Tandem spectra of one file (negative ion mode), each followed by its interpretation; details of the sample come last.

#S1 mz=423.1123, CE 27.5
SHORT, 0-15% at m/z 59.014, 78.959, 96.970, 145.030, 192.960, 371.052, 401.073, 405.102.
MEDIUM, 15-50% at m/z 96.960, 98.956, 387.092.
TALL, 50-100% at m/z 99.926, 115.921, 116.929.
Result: Mass differences fit H2O to 405.102, 2 H2O to 387.092. No formula scored well. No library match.

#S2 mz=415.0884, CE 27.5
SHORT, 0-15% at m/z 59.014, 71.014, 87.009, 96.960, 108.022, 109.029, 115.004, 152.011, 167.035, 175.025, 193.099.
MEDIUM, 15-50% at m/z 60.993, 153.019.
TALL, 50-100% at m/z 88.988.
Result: Ranked ion formulas (unconfirmed): C17H19O12- (score 0.88, explains 88%). If right, neutral C17H20O12, [M-H]-. Assuming C17H19O12-: assigned ions: 175.025 C6H7O6-, 167.035 C8H7O4-, 153.019 C7H5O4-, 115.004 C4H3O4-, 109.029 C6H5O2-, 88.988 C2HO4-, 71.014 C3H3O2-, 60.993 CHO3-, 59.014 C2H3O2-. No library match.

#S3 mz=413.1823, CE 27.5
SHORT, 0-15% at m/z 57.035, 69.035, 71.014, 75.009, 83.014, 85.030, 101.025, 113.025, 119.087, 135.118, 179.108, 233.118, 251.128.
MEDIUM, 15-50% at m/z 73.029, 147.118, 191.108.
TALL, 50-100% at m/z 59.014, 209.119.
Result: Ion C20H29O9-, likely [M-H]- of C20H30O9; structure open. (p = 0.87).
Annotated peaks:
  m/z 59.014 C2H3O2-
  m/z 71.014 C3H3O2-
  m/z 73.029 C3H5O2-
  m/z 83.014 C4H3O2-
  m/z 101.025 C4H5O3-
  m/z 119.087 C9H11-
  m/z 135.118 C10H15-
  m/z 147.118 C11H15-
  m/z 179.108 C11H15O2-
  m/z 191.108 C12H15O2-
  m/z 209.119 C12H17O3-

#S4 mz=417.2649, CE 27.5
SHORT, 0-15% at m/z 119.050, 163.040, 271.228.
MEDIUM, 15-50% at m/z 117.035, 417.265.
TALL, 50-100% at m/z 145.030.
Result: [M-H]- of C25H38O5; probably O=C(O)CCCCCCCCCCCCCCCOC(=O)C=Cc1ccc(O)cc1 or a near isomer. (p = 0.75).
Chance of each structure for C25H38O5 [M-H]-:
  O=C(O)CCCCCCCCCCCCCCCOC(=O)C=Cc1ccc(O)cc1 0.75
  not listed 0.25
Annotated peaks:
  m/z 117.035 C8H5O-
  m/z 119.050 C8H7O-
  m/z 145.030 C9H5O2-
  m/z 163.040 C9H7O3-
  m/z 271.228 C16H31O3-
  m/z 417.265 precursor

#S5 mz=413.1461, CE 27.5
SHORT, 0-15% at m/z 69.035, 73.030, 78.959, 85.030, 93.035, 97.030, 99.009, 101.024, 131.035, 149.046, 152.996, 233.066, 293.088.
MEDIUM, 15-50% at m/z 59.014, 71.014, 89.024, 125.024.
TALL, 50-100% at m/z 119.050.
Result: Tentatively C=Cc1ccc(OC2OC(COC3OCC(O)(CO)C3O)C(O)C(O)C2O)cc1 or a related isomer (C19H26O10, [M-H]-). Class: Organooxygen compounds. (p = 0.59).
Chance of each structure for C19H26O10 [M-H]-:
  C=Cc1ccc(OC2OC(COC3OCC(O)(CO)C3O)C(O)C(O)C2O)cc1 0.59
  not listed 0.41
Annotated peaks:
  m/z 59.014 C2H3O2-
  m/z 69.035 C4H5O-
  m/z 71.014 C3H3O2-
  m/z 73.030 C3H5O2-
  m/z 85.030 C4H5O2-
  m/z 89.024 C3H5O3-
  m/z 93.035 C6H5O-
  m/z 97.030 C5H5O2-
  m/z 99.009 C4H3O3-
  m/z 101.024 C4H5O3-
  m/z 119.050 C8H7O-
  m/z 125.024 C6H5O3-
  m/z 149.046 C5H9O5-
  m/z 233.066 C9H13O7-
  m/z 293.088 C11H17O9-

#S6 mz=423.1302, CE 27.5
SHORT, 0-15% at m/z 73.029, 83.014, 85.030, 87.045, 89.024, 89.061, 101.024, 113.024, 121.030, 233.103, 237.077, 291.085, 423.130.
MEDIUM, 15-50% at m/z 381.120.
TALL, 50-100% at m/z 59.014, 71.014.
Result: Ion C20H23O10-, likely [M-H]- of C20H24O10; structure open. (p = 0.89).
Annotated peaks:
  m/z 59.014 C2H3O2-
  m/z 71.014 C3H3O2-
  m/z 73.029 C3H5O2-
  m/z 83.014 C4H3O2-
  m/z 85.030 C4H5O2-
  m/z 87.045 C4H7O2-
  m/z 89.061 C4H9O2-
  m/z 113.024 C5H5O3-
  m/z 121.030 C7H5O2-
  m/z 233.103 C10H17O6-
  m/z 381.120 C18H21O9- loss of C2H2O
  m/z 423.130 precursor

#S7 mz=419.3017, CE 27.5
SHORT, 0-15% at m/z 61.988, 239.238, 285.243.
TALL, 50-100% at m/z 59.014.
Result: Ranked ion formulas (unconfirmed): C22H43O7- (score 0.83, explains 69%); C23H39N4O3- (score 0.15, explains 85%). Assuming C22H43O7-: peaks explained: 285.243 C17H33O3-, 59.014 C2H3O2-. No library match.

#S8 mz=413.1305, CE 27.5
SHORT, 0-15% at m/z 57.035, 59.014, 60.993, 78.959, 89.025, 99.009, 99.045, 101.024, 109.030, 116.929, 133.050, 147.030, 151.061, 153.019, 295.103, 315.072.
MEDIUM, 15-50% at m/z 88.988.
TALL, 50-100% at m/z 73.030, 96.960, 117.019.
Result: By mass alone: 117.019 C4H5O4-, 99.009 C4H3O3-, 73.030 C3H5O2-, 59.014 C2H3O2-. No formula scored well. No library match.

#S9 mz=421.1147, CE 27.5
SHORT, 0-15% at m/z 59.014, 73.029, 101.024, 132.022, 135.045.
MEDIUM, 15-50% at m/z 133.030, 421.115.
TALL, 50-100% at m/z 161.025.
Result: Best ion formula, uncertain: C20H21O10-. (p = 0.69).
Annotated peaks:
  m/z 59.014 C2H3O2-
  m/z 133.030 C8H5O2-
  m/z 135.045 C8H7O2-
  m/z 161.025 C9H5O3-
  m/z 421.115 precursor

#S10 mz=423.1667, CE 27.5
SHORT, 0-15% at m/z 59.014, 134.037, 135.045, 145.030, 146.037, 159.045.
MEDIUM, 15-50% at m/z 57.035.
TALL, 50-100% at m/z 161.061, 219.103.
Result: Ranked ion formulas (unconfirmed): C21H27O9- (score 0.82, explains 94%); C22H23N4O5- (score 0.15, explains 97%). If right, neutral C21H28O9, [M-H]-. Assuming C21H27O9-: assigned ions: 219.103 C13H15O3-, 161.061 C10H9O2-, 57.035 C3H5O-. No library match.

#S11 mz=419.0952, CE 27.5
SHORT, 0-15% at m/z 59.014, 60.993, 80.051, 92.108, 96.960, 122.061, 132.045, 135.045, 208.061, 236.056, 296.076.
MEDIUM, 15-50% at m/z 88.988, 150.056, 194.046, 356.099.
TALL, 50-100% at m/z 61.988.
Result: Ranked ion formulas (unconfirmed): C16H23N2O7S2- (score 0.76, explains 95%); C15H19N2O12- (score 0.15, explains 90%). Assuming C16H23N2O7S2-: assigned ions: 236.056 C11H10NO5-, 208.061 C10H10NO4-, 194.046 C9H8NO4-, 150.056 C8H8NO2-, 132.045 C8H6NO-, 96.960 HO4S-, 88.988 C2HO4-, 59.014 C2H3O2-. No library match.

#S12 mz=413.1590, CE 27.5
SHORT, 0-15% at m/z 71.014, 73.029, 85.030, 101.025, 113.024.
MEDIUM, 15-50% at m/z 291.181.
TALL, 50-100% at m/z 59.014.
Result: By mass alone: 113.024 C5H5O3-, 101.025 C4H5O3-, 85.030 C4H5O2-, 71.014 C3H3O2-, 59.014 C2H3O2-. Ranked ion formulas (unconfirmed): C16H30O10P- (score 0.39, explains 97%). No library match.

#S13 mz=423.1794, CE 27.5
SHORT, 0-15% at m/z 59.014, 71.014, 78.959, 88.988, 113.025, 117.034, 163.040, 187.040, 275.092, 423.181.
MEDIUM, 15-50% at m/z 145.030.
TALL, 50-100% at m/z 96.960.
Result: By mass alone: 71.014 C3H3O2-, 59.014 C2H3O2-. Ranked ion formulas (unconfirmed): C19H36O4PS2- (score 0.39, explains 88%). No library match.

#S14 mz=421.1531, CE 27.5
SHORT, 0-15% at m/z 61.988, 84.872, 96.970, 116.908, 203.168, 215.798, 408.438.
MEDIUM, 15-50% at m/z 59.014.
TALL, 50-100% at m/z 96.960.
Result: By mass alone: 59.014 C2H3O2-. Ranked ion formulas (unconfirmed): C18H29O9S- (score 0.08, explains 41%). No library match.

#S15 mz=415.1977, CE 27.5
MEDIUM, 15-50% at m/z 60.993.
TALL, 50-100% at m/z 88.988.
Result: Best ion formula, uncertain: C20H31O9-. (p = 0.89).
Annotated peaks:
  m/z 60.993 CHO3-
  m/z 88.988 C2HO4-

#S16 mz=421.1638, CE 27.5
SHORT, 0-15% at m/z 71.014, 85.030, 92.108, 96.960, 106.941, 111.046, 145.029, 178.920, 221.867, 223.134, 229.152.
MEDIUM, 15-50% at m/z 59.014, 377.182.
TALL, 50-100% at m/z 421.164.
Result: By mass alone: 85.030 C4H5O2-, 71.014 C3H3O2-, 59.014 C2H3O2-. No formula scored well. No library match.

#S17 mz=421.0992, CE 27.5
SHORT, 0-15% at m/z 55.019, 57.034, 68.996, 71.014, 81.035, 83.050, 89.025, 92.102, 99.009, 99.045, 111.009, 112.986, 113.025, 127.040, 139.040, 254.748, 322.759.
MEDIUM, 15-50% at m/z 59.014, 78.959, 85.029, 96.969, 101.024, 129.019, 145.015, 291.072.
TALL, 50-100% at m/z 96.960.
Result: By mass alone: 145.015 C5H5O5-, 129.019 C5H5O4-, 127.040 C6H7O3-, 111.009 C5H3O3-, 101.024 C4H5O3-, 85.029 C4H5O2-, 71.014 C3H3O2-, 59.014 C2H3O2-. Ranked ion formulas (unconfirmed): C20H22ClN2O4S- (score 0.12, explains 86%). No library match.

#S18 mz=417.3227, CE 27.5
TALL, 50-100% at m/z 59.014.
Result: Best ion formula, uncertain: C23H45O6-. (p = 0.87).
Annotated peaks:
  m/z 59.014 C2H3O2-

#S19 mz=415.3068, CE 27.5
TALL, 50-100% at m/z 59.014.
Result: Ion C23H43O6-, likely [M-H]- of C23H44O6; structure open. (p = 0.73).
Annotated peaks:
  m/z 59.014 C2H3O2-

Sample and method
Study organism: Alsophila spinulosa
MS platform: Q Exactive
Data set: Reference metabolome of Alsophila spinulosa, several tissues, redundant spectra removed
